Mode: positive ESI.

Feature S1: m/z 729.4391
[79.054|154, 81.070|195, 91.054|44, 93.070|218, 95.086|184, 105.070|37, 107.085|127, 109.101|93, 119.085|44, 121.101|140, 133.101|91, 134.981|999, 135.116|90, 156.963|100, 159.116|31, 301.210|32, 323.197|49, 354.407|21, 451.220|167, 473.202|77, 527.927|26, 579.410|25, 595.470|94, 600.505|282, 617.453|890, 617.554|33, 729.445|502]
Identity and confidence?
Low-mass fragments fit 135.116 C10H15+, 133.101 C10H13+, 121.101 C9H13+, 109.101 C8H13+, 107.085 C8H11+, 95.086 C7H11+, 93.070 C7H9+, 81.070 C6H9+, 79.054 C6H7+. No formula scored well. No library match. Observed at 7.6 min.

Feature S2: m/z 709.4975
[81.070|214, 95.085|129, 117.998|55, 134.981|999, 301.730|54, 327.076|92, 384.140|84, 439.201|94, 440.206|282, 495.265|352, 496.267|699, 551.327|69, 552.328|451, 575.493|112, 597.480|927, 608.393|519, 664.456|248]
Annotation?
Low-mass fragments fit 95.085 C7H11+, 81.070 C6H9+. No formula scored well. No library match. Observed at 7.6 min.

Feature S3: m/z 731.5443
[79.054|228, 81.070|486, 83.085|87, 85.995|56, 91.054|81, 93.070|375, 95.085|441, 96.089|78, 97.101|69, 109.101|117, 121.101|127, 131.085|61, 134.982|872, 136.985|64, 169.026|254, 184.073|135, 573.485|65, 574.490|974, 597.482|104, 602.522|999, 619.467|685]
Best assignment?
Ion formula probably C40H77NO8P+. What was isolated is the M+1 isotope of that ion. Observed at 7.7 min.

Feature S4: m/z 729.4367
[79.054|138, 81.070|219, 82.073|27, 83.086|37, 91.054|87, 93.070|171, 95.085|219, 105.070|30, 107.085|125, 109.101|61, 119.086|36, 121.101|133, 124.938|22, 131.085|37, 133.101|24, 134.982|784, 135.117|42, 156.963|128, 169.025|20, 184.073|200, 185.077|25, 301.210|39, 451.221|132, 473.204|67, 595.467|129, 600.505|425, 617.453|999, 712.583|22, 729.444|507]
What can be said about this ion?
Low-mass fragments fit 121.101 C9H13+, 109.101 C8H13+, 107.085 C8H11+, 95.085 C7H11+, 93.070 C7H9+, 91.054 C7H7+, 81.070 C6H9+, 79.054 C6H7+. No formula scored well. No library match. Observed at 7.7 min.

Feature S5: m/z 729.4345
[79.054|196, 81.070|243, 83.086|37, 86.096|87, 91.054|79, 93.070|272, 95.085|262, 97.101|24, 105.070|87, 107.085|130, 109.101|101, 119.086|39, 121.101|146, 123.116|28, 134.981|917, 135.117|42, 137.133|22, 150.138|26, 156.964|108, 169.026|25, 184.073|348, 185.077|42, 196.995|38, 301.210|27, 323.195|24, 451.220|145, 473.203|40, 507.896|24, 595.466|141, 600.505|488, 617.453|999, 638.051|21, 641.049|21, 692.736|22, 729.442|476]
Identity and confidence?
Low-mass fragments fit 121.101 C9H13+, 109.101 C8H13+, 107.085 C8H11+, 105.070 C8H9+, 95.085 C7H11+, 93.070 C7H9+, 91.054 C7H7+, 86.096 C5H12N+, 81.070 C6H9+, 79.054 C6H7+. No formula scored well. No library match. Observed at 7.7 min.

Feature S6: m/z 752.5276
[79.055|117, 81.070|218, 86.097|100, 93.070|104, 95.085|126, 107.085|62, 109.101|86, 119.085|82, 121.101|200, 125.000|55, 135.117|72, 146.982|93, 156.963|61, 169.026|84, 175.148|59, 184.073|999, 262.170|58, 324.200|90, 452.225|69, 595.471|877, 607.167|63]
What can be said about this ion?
Low-mass fragments fit 135.117 C10H15+, 121.101 C9H13+, 119.085 C9H11+, 109.101 C8H13+, 107.085 C8H11+, 95.085 C7H11+, 93.070 C7H9+, 86.097 C5H12N+, 81.070 C6H9+, 79.055 C6H7+. Candidate ion formulas, none certain: C40H75NNaO10+ 0.26. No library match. Observed at 7.7 min.

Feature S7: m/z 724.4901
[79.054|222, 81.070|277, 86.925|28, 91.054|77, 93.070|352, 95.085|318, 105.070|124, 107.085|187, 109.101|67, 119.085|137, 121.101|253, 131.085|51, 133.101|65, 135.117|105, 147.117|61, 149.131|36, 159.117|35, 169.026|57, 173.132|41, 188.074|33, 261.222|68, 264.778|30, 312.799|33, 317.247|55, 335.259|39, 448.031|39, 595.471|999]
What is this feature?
Ion formula probably C38H72NNaO8P+. This ion alone may not settle the call. Observed at 7.7 min.
Peaks: m/z 79.054 C6H7+; m/z 81.070 C6H9+; m/z 91.054 C7H7+; m/z 93.070 C7H9+; m/z 95.085 C7H11+; m/z 105.070 C8H9+; m/z 107.085 C8H11+; m/z 109.101 C8H13+; m/z 119.085 C9H11+; m/z 121.101 C9H13+; m/z 131.085 C10H11+; m/z 133.101 C10H13+; m/z 135.117 C10H15+; m/z 147.117 C11H15+; m/z 173.132 C13H17+; m/z 261.222 C18H29O+; m/z 317.247 C21H33O2+

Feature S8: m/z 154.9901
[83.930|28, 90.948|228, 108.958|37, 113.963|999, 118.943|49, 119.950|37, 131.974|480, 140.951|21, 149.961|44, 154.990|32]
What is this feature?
Reads as inorganic or metal-containing ion. Observed at 7.8 min.

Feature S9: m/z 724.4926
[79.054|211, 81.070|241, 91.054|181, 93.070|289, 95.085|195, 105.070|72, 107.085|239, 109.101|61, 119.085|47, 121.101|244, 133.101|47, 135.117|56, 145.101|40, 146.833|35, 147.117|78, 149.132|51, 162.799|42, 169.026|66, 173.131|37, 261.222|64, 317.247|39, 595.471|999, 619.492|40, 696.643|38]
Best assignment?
Ion formula probably C40H71NO8P+. Observed at 7.8 min.
Peaks: m/z 79.054 C6H7+; m/z 81.070 C6H9+; m/z 91.054 C7H7+; m/z 93.070 C7H9+; m/z 95.085 C7H11+; m/z 105.070 C8H9+; m/z 107.085 C8H11+; m/z 109.101 C8H13+; m/z 119.085 C9H11+; m/z 121.101 C9H13+; m/z 133.101 C10H13+; m/z 135.117 C10H15+; m/z 147.117 C11H15+; m/z 149.132 C11H17+; m/z 169.026 C4H10O5P+; m/z 261.222 C18H29O+

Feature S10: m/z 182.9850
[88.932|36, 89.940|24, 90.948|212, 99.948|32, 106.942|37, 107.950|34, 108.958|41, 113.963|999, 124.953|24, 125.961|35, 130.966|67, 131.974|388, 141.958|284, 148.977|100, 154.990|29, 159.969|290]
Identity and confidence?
Reads as inorganic or metal-containing ion. Observed at 7.8 min.

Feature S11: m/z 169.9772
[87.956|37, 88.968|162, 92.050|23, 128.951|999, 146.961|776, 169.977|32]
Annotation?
Reads as inorganic or metal-containing ion. Observed at 7.8 min.

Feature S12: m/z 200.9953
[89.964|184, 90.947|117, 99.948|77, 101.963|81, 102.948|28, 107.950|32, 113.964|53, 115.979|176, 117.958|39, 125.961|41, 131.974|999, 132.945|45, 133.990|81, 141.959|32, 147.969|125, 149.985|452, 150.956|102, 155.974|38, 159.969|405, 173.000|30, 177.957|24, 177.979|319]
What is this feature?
Reads as inorganic or metal-containing ion. Observed at 7.9 min.

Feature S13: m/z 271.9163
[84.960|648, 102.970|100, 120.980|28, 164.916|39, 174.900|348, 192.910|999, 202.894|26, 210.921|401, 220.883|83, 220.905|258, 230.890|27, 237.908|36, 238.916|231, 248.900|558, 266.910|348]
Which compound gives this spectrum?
Reads as inorganic or metal-containing ion. Observed at 7.9 min.

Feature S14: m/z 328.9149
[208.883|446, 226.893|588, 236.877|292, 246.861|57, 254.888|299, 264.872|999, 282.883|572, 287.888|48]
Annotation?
Reads as inorganic or metal-containing ion. Observed at 7.9 min.

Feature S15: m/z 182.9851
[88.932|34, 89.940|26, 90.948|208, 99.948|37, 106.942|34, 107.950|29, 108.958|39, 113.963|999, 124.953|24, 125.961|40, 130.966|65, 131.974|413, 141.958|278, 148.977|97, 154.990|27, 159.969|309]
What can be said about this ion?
Reads as inorganic or metal-containing ion. Observed at 7.9 min.

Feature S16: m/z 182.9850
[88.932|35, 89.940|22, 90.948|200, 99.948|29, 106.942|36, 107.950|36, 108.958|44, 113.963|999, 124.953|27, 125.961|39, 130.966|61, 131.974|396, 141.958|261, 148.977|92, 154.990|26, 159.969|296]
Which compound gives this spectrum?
Reads as inorganic or metal-containing ion. Observed at 8.0 min.

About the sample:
Organism or sample type: Cucumis melo and Bacillus subtilis
Mass spectrometer: Q Exactive
Preparation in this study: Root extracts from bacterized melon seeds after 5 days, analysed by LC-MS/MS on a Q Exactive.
Material: seed root
Time: 5 days
Setting: root position: inicio
Genotype: pks knockout
Project: Bacterized roots 3
Tags: bacterial interactions
Repository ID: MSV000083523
